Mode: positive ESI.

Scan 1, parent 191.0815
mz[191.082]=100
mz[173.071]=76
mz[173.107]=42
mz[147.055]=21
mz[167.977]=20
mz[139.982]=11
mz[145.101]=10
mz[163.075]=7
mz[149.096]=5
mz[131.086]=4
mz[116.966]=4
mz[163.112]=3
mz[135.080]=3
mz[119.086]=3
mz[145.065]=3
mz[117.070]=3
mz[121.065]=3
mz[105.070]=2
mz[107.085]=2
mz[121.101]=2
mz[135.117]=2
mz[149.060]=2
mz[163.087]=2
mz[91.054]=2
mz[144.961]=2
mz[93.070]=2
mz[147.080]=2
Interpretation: Losses from the precursor: H2O to 173.071. Best ion formula, uncertain: C10H11N2O2+. The call may need more than this one scan. Elutes at 3.4 min.
Candidates for C10H10N2O2 [M+H]+, with the chance of each: 9% 2-[(1S)-1-hydroxyethyl]-1H-quinazolin-4-one, CC(O)c1nc(O)c2ccccc2n1 | 4% O=c1[nH]c2cccc3c2n1CCC3O | 3% 2-hydroxy-2,3-dihydro-1H-pyrazolo[1,2-a]indazol-5-one, O=c1c2ccccc2n2n1CC(O)C2 | 84% not listed

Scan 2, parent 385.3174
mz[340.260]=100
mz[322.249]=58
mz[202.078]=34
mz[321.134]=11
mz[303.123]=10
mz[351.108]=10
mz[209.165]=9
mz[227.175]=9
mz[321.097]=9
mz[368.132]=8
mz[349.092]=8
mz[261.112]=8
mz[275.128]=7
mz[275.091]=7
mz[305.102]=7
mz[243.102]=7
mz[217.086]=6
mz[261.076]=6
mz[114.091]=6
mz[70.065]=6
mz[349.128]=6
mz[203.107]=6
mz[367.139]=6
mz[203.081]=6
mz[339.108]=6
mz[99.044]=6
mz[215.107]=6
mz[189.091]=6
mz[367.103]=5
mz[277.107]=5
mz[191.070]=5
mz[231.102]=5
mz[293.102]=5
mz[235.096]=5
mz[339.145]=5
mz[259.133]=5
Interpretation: Losses from the precursor: C2H7N to 340.260. By mass alone: 114.091 C6H12NO+, 99.044 C5H7O2+, 70.065 C4H8N+. No formula scored well. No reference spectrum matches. Elutes at 3.4 min.

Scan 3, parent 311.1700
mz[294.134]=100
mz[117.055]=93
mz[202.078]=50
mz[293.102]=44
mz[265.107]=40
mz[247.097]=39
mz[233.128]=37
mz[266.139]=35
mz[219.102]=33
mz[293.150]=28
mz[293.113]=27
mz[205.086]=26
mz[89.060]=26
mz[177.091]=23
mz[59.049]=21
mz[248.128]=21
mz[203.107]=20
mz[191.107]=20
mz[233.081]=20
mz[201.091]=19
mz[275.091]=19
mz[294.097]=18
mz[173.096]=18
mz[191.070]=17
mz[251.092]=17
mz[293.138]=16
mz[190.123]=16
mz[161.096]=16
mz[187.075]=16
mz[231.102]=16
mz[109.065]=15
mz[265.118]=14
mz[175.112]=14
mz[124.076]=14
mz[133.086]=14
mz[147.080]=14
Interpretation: Ion formula C13H27O8+; adduct and structure open. Another ion of the same compound would help confirm this. Elutes at 3.5 min.

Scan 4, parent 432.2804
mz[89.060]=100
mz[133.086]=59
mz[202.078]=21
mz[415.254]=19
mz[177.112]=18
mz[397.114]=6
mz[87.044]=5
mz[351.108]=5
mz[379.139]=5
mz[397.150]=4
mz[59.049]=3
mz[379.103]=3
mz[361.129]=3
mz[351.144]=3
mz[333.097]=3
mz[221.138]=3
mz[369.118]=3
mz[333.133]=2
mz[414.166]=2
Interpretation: Losses from the precursor: NH3 to 415.254. Fragment formulas: 415.254 C18H39O10+, 177.112 C8H17O4+, 133.086 C6H13O3+, 89.060 C4H9O2+. [M+NH4]+ of C18H38O10, probably Nonaethylene glycol, OCCOCCOCCOCCOCCOCCOCCOCCOCCO. Likely class: Organooxygen compounds. Elutes at 3.5 min.
Candidates for C18H38O10 [M+NH4]+, with the chance of each: 84% Nonaethylene glycol, OCCOCCOCCOCCOCCOCCOCCOCCOCCO | 16% not listed

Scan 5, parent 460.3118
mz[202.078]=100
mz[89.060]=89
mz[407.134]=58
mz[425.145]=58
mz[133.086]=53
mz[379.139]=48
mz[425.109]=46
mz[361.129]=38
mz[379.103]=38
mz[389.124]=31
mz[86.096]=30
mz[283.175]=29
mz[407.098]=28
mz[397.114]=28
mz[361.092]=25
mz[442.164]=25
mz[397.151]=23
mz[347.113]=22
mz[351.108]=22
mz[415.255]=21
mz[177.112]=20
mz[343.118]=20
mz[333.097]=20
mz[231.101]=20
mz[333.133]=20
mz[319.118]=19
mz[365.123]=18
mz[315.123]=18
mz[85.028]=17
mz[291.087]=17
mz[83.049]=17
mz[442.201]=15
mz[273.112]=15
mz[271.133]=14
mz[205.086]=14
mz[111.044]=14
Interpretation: Losses from the precursor: C2H7N to 415.255. Ion formula C20H46NO10+; adduct and structure open. This scan alone may not settle the call. Elutes at 3.5 min.

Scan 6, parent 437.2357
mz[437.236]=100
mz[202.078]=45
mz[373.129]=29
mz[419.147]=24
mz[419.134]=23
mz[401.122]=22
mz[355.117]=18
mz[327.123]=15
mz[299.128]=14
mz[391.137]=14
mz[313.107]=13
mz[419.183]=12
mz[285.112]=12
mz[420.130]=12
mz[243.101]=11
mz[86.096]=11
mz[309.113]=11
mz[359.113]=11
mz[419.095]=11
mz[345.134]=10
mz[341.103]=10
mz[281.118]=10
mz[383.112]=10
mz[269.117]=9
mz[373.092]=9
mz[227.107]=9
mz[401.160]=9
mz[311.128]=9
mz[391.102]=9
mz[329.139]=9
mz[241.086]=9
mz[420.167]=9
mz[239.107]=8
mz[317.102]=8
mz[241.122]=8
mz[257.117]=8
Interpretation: By mass alone: 86.096 C5H12N+. Possible markers: 86.096 (leucine or isoleucine immonium). No formula scored well. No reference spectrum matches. Elutes at 3.5 min.

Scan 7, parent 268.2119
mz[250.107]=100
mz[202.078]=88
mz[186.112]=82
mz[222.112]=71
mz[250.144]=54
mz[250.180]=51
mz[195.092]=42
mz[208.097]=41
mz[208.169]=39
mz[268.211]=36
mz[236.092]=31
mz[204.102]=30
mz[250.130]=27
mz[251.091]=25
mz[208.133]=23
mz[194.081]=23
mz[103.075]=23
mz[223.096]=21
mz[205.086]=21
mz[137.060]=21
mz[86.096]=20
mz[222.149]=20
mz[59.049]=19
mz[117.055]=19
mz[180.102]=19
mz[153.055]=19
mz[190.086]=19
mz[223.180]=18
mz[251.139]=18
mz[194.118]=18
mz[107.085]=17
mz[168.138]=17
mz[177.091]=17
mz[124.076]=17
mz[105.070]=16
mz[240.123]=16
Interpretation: Best ion formula, uncertain: C12H30NO5+. The call may need more than this one scan. Elutes at 3.5 min.

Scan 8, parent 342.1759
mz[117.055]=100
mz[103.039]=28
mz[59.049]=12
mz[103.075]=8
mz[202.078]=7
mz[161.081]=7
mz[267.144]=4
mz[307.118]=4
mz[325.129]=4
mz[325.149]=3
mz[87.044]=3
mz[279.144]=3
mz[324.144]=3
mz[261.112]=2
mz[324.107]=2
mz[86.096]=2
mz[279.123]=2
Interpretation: Assigned ions: 117.055 C5H9O3+, 103.039 C4H7O3+. Tentatively COC(=O)COCCOCCOCCOCCOCC(=O)O (C13H24O9, [M+NH4]+). Likely class: Carboxylic acids and derivatives. Elutes at 3.6 min.
Candidates for C13H24O9 [M+NH4]+, with the chance of each: 58% COC(=O)COCCOCCOCCOCCOCC(=O)O | 42% not listed

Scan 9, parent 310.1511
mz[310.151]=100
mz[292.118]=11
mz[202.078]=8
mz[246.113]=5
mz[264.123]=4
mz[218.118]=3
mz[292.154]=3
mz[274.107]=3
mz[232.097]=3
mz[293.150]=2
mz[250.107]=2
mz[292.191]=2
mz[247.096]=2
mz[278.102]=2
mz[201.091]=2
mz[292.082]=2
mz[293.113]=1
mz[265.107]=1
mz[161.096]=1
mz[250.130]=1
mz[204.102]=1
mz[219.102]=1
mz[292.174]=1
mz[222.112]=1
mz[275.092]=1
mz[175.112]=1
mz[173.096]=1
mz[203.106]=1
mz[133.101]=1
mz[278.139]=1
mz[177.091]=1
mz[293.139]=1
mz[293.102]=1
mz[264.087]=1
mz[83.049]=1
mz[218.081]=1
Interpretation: Reads as calcium adduct ion (CaC15H28NOS+). Elutes at 3.6 min.

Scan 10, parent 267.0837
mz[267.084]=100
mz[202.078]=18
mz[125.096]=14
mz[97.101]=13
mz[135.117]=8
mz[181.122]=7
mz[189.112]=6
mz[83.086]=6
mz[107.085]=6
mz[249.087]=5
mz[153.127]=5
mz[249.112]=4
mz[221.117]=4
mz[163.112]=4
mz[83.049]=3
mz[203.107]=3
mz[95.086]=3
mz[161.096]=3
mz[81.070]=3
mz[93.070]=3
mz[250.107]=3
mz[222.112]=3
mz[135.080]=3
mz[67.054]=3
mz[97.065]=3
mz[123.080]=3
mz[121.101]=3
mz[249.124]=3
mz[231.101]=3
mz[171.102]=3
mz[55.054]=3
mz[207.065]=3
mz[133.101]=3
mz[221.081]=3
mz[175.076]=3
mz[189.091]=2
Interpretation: Ranked ion formulas (unconfirmed): C17H15OS+, score 0.83. Assuming C17H15OS+: main product ions: 135.080 C9H11O+, 93.070 C7H9+, 83.049 C5H7O+, 81.070 C6H9+. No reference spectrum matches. Elutes at 3.6 min.

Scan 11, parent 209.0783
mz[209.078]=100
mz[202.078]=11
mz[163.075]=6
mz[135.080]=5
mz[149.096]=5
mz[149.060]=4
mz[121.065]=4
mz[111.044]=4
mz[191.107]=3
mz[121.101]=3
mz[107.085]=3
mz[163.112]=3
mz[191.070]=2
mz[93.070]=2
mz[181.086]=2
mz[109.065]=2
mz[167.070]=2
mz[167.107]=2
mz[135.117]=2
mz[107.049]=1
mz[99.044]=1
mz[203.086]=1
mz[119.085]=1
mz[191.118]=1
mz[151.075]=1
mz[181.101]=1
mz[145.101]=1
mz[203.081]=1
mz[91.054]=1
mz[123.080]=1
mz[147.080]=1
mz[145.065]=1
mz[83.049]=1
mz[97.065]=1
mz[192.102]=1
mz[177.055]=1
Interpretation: Peaks explained: 149.060 C9H9O2+, 135.080 C9H11O+, 121.065 C8H9O+, 111.044 C6H7O2+. Best ion formula, uncertain: C9H14NaO4+. Elutes at 3.7 min.

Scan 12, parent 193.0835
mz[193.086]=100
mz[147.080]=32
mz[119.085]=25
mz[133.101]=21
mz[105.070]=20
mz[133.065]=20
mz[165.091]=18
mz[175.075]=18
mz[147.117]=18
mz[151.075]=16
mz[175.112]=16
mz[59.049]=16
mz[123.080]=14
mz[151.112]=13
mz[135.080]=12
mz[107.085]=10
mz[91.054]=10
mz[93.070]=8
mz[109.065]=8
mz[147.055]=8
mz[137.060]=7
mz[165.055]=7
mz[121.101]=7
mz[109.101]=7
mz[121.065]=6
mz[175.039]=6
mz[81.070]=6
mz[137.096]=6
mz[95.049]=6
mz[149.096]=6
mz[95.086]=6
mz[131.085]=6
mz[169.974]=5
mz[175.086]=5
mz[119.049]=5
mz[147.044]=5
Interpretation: By mass alone: 151.075 C9H11O2+, 137.060 C8H9O2+, 121.065 C8H9O+, 109.101 C8H13+, 109.065 C7H9O+, 107.085 C8H11+, 93.070 C7H9+, 59.049 C3H7O+. No formula scored well. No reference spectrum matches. Elutes at 3.7 min.

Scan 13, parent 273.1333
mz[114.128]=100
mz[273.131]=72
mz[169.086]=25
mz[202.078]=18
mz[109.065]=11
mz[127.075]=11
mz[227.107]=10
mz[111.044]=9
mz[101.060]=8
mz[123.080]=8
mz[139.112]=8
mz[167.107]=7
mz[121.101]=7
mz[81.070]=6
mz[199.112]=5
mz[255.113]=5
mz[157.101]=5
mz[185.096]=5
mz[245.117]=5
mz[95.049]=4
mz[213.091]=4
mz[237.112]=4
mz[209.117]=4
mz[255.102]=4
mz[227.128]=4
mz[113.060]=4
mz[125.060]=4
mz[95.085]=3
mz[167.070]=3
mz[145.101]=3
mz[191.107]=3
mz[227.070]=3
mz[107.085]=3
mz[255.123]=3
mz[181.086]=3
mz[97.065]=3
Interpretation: Losses from the precursor: C6H10O4 to 127.075. By mass alone: 169.086 C9H13O3+, 167.107 C10H15O2+, 139.112 C9H15O+, 127.075 C7H11O2+, 114.128 C7H16N+, 111.044 C6H7O2+, 109.065 C7H9O+, 101.060 C5H9O2+. No formula scored well. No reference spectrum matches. Elutes at 3.7 min.

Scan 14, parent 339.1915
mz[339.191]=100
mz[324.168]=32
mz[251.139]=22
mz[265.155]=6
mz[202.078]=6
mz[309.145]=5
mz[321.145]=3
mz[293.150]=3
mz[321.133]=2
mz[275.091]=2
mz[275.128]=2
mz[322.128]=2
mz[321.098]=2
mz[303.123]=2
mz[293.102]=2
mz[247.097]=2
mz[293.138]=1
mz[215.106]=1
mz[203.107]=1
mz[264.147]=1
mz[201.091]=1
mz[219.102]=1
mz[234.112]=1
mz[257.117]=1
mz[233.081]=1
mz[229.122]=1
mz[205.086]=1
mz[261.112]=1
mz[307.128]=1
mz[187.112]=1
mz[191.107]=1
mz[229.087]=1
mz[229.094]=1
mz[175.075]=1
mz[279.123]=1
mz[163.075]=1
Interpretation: Best ion formula, uncertain: C17H27N2O5+. This scan alone may not settle the call. Elutes at 3.7 min.

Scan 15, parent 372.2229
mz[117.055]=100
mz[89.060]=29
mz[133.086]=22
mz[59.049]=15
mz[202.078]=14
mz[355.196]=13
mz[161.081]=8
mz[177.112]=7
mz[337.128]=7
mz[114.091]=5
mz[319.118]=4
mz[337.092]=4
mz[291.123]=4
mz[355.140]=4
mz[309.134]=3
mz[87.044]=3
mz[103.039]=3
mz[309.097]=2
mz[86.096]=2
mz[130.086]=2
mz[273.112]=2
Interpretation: Losses from the precursor: NH3 to 355.196. Fragments: 133.086 C6H13O3+, 117.055 C5H9O3+, 89.060 C4H9O2+. Tentatively COC(=O)COCCOCCOCCOCCOCCOCCO or a related isomer (C15H30O9, [M+NH4]+). Likely class: Carboxylic acids and derivatives. Elutes at 3.7 min.
Candidates for C15H30O9 [M+NH4]+, with the chance of each: 17% COC(=O)COCCOCCOCCOCCOCCOCCO | 4% O=C(O)CCOCCOCCOCCOCCOCCOCCO | 79% not listed

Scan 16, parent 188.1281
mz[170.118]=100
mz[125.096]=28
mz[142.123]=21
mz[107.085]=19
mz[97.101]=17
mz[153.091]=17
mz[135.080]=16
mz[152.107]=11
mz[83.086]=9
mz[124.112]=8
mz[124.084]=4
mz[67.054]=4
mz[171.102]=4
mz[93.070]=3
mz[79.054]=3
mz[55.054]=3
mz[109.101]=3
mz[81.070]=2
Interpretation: Losses from the precursor: H2O to 170.118, H2O + NH3 to 153.091, 2 H2O to 152.107, CH2O2 to 142.123. Fragment formulas: 170.118 C9H16NO2+, 142.123 C8H16NO+, 125.096 C8H13O+. Tentatively 9-amino-9-oxononanoic acid, NC(=O)CCCCCCCC(=O)O (C9H17NO3, [M+H]+). Likely class: Fatty Acyls. Elutes at 3.8 min.
Candidates for C9H17NO3 [M+H]+, with the chance of each: 53% 9-amino-9-oxononanoic acid, NC(=O)CCCCCCCC(=O)O | 7% 8-amino-7-oxononanoic acid, CC(N)C(=O)CCCCCC(=O)O | 5% 8-amino-2-methyl-8-oxooctanoic acid, CC(CCCCCC(N)=O)C(=O)O | 35% not listed

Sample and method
Instrument: Orbitrap Exploris 120
Preparation in this study: Positive mode LC-MS/MS on an Orbitrap Exploris 120, data-dependent MS2 acquisition.
Material: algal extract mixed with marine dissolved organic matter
Method: positive mode, MS2, Orbitrap Exploris 120
Dataset: DOM Interlab LCMS Study - Lab 19
Keywords: Marine DOM, Algal Extract, Interlab LCMS Study
